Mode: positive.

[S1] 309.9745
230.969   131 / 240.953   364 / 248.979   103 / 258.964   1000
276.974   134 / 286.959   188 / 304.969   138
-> Reads as inorganic or metal-containing ion. Observed at 0.5 min.

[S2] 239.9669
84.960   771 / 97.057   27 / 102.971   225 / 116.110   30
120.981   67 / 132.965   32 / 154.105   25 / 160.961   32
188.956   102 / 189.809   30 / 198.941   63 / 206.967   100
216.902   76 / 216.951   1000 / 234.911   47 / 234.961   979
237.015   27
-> Reads as inorganic or metal-containing ion. Observed at 0.6 min.

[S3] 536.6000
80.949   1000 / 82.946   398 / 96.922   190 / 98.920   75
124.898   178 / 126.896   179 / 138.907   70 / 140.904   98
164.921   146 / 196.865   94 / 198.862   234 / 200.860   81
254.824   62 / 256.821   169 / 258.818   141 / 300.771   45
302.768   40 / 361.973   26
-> Reads as inorganic or metal-containing ion. Observed at 0.6 min.

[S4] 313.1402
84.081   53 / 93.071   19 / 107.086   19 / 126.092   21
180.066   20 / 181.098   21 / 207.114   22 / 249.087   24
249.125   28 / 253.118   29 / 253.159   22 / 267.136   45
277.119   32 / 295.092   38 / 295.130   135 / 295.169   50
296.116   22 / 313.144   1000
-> Mass differences fit H2O to 295.130, 2 H2O to 277.119, CH2O2 to 267.136, CH2O2 + H2O to 249.125. By mass alone: 126.092 C7H12NO+, 107.086 C8H11+, 93.071 C7H9+, 84.081 C5H10N+. Observed at 0.6 min.

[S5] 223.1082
120.081   80 C8H10N+ / 135.092   50 C8H11N2+ (C3H4O3 lost) / 136.076   32 C8H10NO+ (C3H5NO2 lost) / 150.115   40 C9H14N2+•
161.071   24 C9H9N2O+ (C2H6O2 lost) / 161.106   41 / 163.087   46 C9H11N2O+ (C2H4O2 lost) / 177.102   66 C10H13N2O+ (CH2O2 lost)
178.087   25 C10H12NO2+ (CH3NO lost) / 179.082   48 C9H11N2O2+ (C2H4O lost) / 179.118   68 C10H15N2O+ (CO2 lost) / 187.123   41
205.063   32 / 205.097   297 C11H13N2O2+ (H2O lost) / 205.134   391 / 206.081   24 C11H12NO3+ (NH3 lost)
206.118   25 / 223.109   1000 C11H15N2O3+ precursor
-> Ion C11H15N2O3+, likely [M+H]+ of C11H14N2O3; structure open. Observed at 0.6 min.

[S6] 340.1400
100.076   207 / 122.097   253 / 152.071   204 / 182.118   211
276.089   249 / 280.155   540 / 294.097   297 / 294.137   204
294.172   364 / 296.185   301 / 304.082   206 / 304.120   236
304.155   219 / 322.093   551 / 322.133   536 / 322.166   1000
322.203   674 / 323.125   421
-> Mass differences fit 2 H2O to 304.120, CH2O2 to 294.137. By mass alone: 152.071 C8H10NO2+, 122.097 C8H12N+, 100.076 C5H10NO+. Observed at 0.6 min.

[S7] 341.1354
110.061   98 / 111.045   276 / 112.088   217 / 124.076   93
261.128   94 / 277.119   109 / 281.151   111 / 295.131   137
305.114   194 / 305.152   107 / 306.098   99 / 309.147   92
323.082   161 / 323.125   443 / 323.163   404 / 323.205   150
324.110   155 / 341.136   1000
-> Mass differences fit NH3 to 324.110, H2O to 323.125, 2 H2O to 305.114, CH2O2 to 295.131. By mass alone: 124.076 C7H10NO+, 112.088 C5H10N3+, 111.045 C6H7O2+, 110.061 C6H8NO+. Observed at 0.6 min.

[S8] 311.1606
124.112   32 C8H14N+ / 179.118   35 C10H15N2O+ / 204.103   26 C12H14NO2+ / 247.108   32 C13H15N2O3+ (C2H8O2 lost)
248.091   33 / 249.124   28 C13H17N2O3+ (C2H6O2 lost) / 249.160   32 C14H21N2O2+ (CH2O3 lost) / 251.105   27
265.119   60 C13H17N2O4+ (C2H6O lost) / 265.154   30 / 275.103   48 / 275.140   73 C15H19N2O3+ (2 H2O lost)
276.087   31 / 279.148   34 / 293.114   184 / 293.151   117 C15H21N2O4+ (H2O lost)
294.099   46 / 311.163   1000 C15H23N2O5+ precursor
-> Ion formula probably C15H23N2O5+. Observed at 0.6 min.

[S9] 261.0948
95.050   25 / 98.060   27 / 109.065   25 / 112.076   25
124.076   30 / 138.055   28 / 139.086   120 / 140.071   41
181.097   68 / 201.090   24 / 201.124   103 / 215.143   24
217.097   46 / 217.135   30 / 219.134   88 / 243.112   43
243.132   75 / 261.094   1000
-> By mass alone: 140.071 C7H10NO2+, 138.055 C7H8NO2+, 124.076 C7H10NO+, 112.076 C6H10NO+, 109.065 C7H9O+, 98.060 C5H8NO+, 95.050 C6H7O+. Observed at 0.9 min.

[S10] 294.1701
85.029   16 C4H5O2+ / 98.061   16 C5H8NO+ / 110.061   20 C6H8NO+ / 111.045   25 C6H7O2+
138.056   16 C7H8NO2+ / 168.066   19 C8H10NO3+ / 202.087   18 / 230.081   17
230.118   18 C14H16NO2+ (C2H8O2 lost) / 234.112   17 / 262.129   29 / 266.105   16
276.054   16 / 276.089   43 / 276.126   54 / 276.161   30 C16H22NO3+ (H2O lost)
277.119   34 / 294.171   1000 C16H24NO4+ precursor
-> Ion formula probably C16H24NO4+. Observed at 1.0 min.

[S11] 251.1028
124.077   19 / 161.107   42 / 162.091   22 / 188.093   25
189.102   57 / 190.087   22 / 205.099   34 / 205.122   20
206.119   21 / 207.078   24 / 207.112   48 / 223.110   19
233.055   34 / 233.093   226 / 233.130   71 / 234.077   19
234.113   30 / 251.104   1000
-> Ion formula C12H15N2O4+; adduct and structure open. Observed at 1.1 min.

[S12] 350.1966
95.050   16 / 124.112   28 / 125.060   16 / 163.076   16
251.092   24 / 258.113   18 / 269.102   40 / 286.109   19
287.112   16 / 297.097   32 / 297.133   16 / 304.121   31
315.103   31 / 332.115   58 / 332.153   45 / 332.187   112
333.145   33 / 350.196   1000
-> Ion formula probably C19H28NO5+. Observed at 3.1 min.

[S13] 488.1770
95.050   347 C6H7O+ / 243.102   316 C15H15O3+ / 301.108   320 / 315.124   309 C18H19O5+
343.118   470 C19H19O6+ / 345.134   274 C19H21O6+ / 347.113   306 C18H19O7+ / 361.129   414 C19H21O7+
371.110   527 / 371.156   298 / 389.124   809 C20H21O8+ (CH9NO4 lost) / 407.135   778 C20H23O9+ (CH7NO3 lost)
417.111   559 / 417.167   330 / 425.149   350 / 435.124   1000
453.136   736 / 471.148   270
-> Ion C21H30NO12+, likely [M+NH4]+ of C21H26O12; structure open. Observed at 3.5 min.

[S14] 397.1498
173.096   377 C12H13O+ / 199.112   349 C14H15O+ / 215.107   387 C14H15O2+ / 227.107   530 C15H15O2+
241.122   350 C16H17O2+ / 245.117   363 / 269.118   451 C17H17O3+ / 273.113   358 C16H17O4+
287.128   558 C17H19O4+ / 297.112   376 C18H17O4+ / 315.124   739 C18H19O5+ (CH6O4 lost) / 333.136   647
343.118   433 C19H19O6+ (3 H2O lost) / 361.131   691 C19H21O7+ (2 H2O lost) / 362.125   504 / 379.144   1000
380.134   589 / 397.151   696 C19H25O9+ precursor
-> Ion C19H25O9+, likely [M+H]+ of C19H24O9; structure open. Observed at 3.7 min.

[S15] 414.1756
241.122   195 C16H17O2+ / 269.118   218 C17H17O3+ / 271.134   200 C17H19O3+ / 273.113   235 C16H17O4+
287.128   355 C17H19O4+ / 305.139   228 C17H21O5+ / 315.123   433 C18H19O5+ (CH9NO4 lost) / 315.160   220
319.118   199 C17H19O6+ (C2H9NO3 lost) / 333.134   667 C18H21O6+ (CH7NO3 lost) / 337.129   192 C17H21O7+ (C2H7NO2 lost) / 343.118   280
343.155   198 / 351.144   460 C18H23O7+ (CH5NO2 lost) / 361.128   682 / 361.166   314
379.139   1000 / 397.149   470
-> Ion C19H28NO9+, likely [M+NH4]+ of C19H24O9; structure open. Observed at 4.4 min.

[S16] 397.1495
157.101   546 C12H13+ / 215.107   572 C14H15O2+ / 227.107   614 C15H15O2+ / 231.101   505
241.122   510 C16H17O2+ / 269.117   581 C17H17O3+ / 273.113   684 C16H17O4+ / 287.128   765 C17H19O4+
315.123   896 C18H19O5+ (CH6O4 lost) / 315.159   617 / 333.134   872 C18H21O6+ (CH2O2 + H2O lost) / 343.117   521
361.128   863 / 361.166   522 / 362.126   767 / 379.136   1000
380.133   638 / 397.151   604 C19H25O9+ precursor
-> Ion C19H25O9+, likely [M+H]+ of C19H24O9; structure open. Observed at 4.5 min.

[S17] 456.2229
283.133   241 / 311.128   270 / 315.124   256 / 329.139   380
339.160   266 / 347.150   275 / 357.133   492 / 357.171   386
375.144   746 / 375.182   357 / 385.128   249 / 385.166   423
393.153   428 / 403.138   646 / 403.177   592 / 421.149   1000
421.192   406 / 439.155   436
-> Ion C22H34NO9+, likely [M+NH4]+ of C22H30O9; structure open. Observed at 5.1 min.

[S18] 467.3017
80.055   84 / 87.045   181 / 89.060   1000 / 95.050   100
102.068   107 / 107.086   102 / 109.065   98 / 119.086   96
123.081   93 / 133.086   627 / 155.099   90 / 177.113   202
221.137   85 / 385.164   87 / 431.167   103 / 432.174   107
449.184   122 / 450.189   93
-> By mass alone: 133.086 C6H13O3+, 123.081 C8H11O+, 119.086 C9H11+, 109.065 C7H9O+, 107.086 C8H11+, 95.050 C6H7O+, 89.060 C4H9O2+, 87.045 C4H7O2+. Observed at 5.4 min.

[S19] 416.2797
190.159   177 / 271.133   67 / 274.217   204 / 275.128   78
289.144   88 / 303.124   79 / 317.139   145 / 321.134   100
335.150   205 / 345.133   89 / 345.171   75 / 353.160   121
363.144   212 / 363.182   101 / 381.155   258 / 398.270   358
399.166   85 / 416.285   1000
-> Mass differences fit H2O to 398.270. Observed at 5.5 min.

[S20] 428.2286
231.102   287 C14H15O3+ / 287.128   286 / 301.144   329 C18H21O4+ / 315.123   260 C18H19O5+
319.154   272 C18H23O5+ / 329.139   464 C19H21O5+ (C2H13NO3 lost) / 329.176   273 C20H25O4+ (CH9NO4 lost) / 333.134   259 C18H21O6+ (C3H13NO2 lost)
347.149   632 C19H23O6+ (C2H11NO2 lost) / 347.187   241 C20H27O5+ (CH7NO3 lost) / 351.144   251 C18H23O7+ (C3H11NO lost) / 357.171   273 C21H25O5+ (H9NO3 lost)
365.160   486 C19H25O7+ (C2H9NO lost) / 375.144   639 / 375.182   379 C21H27O6+ (2 H2O + NH3 lost) / 393.154   1000
393.193   367 C21H29O7+ (H2O + NH3 lost) / 411.164   485
-> Ion C21H34NO8+, likely [M+NH4]+ of C21H30O8; structure open. Observed at 5.7 min.

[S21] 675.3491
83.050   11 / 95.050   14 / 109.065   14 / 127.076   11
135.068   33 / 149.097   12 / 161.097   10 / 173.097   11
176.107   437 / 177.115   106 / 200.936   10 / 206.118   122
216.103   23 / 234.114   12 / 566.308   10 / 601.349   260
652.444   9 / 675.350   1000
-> Candidate ion formulas, none certain: C35H51N2O11+ 0.30. Mass differences fit C2H2O3 to 601.349. Observed at 5.7 min.

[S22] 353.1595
159.117   425 C12H15+ / 173.096   391 C12H13O+ / 187.112   392 C13H15O+ / 201.127   411 C14H17O+
229.123   592 C15H17O2+ / 243.138   655 C16H19O2+ / 247.133   506 C15H19O3+ / 257.117   395 C16H17O3+ (C2H8O4 lost)
261.149   396 C16H21O3+ (C2H4O4 lost) / 271.134   612 C17H19O3+ (CH6O4 lost) / 275.128   476 C16H19O4+ (C2H6O3 lost) / 289.144   871 C17H21O4+ (CH2O2 + H2O lost)
307.154   547 / 317.139   685 C18H21O5+ (2 H2O lost) / 318.141   397 / 335.149   1000
336.151   611 / 353.160   640 C18H25O7+ precursor
-> Ion C18H25O7+, likely [M+H]+ of C18H24O7; structure open. Observed at 6.0 min.

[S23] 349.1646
145.101   250 / 157.101   308 C12H13+ / 171.117   253 C13H15+ / 197.133   263 C15H17+
211.148   245 C16H19+ / 225.127   275 C16H17O+ / 229.122   265 C15H17O2+ / 239.143   250 C17H19O+
243.137   427 / 257.153   421 / 267.139   305 C18H19O2+ (CH6O4 lost) / 271.134   271 C17H19O3+ (C2H6O3 lost)
285.149   702 C18H21O3+ (CH2O2 + H2O lost) / 303.159   476 C18H23O4+ (CH2O2 lost) / 313.144   396 / 331.155   830 C19H23O5+ (H2O lost)
331.191   263 / 349.165   1000 C19H25O6+ precursor
-> Ion C19H25O6+, likely [M+H]+ of C19H24O6; structure open. Observed at 6.4 min.

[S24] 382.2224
159.117   216 C12H15+ / 241.123   213 / 255.138   227 C17H19O2+ / 257.154   205 C17H21O2+
273.149   254 C17H21O3+ / 283.134   233 C18H19O3+ (C2H13NO3 lost) / 283.170   228 C19H23O2+ (CH9NO4 lost) / 287.129   210 C17H19O4+ (C3H13NO2 lost)
301.144   608 C18H21O4+ (C2H11NO2 lost) / 301.180   315 C19H25O3+ (CH7NO3 lost) / 305.139   239 C17H21O5+ (C3H11NO lost) / 319.155   632 C18H23O5+ (C2H9NO lost)
329.139   407 / 329.176   459 C20H25O4+ (2 H2O + NH3 lost) / 347.149   990 / 347.186   879 C20H27O5+ (H2O + NH3 lost)
365.160   1000 / 365.198   335 C20H29O6+ (NH3 lost)
-> Ion C20H32NO6+, likely [M+NH4]+ of C20H28O6; structure open. Observed at 6.5 min.

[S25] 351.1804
107.086   339 C8H11+ / 119.086   361 C9H11+ / 133.101   346 C10H13+ / 157.101   396 C12H13+
159.117   436 C12H15+ / 171.117   368 C13H15+ / 227.144   424 C16H19O+ / 231.139   367 C15H19O2+
245.154   429 C16H21O2+ / 259.170   346 C17H23O2+ (C2H4O4 lost) / 269.154   479 C18H21O2+ (CH6O4 lost) / 273.149   404 C17H21O3+ (C2H6O3 lost)
287.165   909 C18H23O3+ (CH2O2 + H2O lost) / 305.175   470 C18H25O4+ (CH2O2 lost) / 315.160   839 C19H23O4+ (2 H2O lost) / 333.134   389
333.170   1000 / 351.182   852 C19H27O6+ precursor
-> Ion C19H27O6+, likely [M+H]+ of C19H26O6; structure open. Observed at 6.6 min.

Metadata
Source given for the study: environmental samples
Instrument: Q Exactive
Preparation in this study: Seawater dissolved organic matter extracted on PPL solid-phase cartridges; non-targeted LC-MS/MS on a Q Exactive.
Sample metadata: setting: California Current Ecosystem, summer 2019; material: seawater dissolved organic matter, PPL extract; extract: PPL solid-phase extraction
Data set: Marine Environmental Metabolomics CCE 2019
